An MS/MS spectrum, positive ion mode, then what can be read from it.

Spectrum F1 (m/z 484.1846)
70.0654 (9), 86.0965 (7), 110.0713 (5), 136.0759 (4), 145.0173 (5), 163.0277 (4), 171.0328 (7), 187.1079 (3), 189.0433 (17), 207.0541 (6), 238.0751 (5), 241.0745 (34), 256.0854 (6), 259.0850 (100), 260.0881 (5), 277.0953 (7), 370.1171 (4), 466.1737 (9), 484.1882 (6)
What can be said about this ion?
Candidate ion formulas, none certain: C20H30N5O7S+ (100% of fragment height). By mass alone: 110.0713 C5H8N3+, 86.0965 C5H12N+, 70.0654 C4H8N+. Eluted at 148 s.

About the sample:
Sample origin: Homo sapiens
Mass spectrometer: Q Exactive
Study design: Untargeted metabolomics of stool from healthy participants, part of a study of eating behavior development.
Sample metadata: method: C18 RP-UHPLC, Q Exactive, positive mode; clinical group: healthy; extract: ethanol-water (9:1); material: stool
Dataset: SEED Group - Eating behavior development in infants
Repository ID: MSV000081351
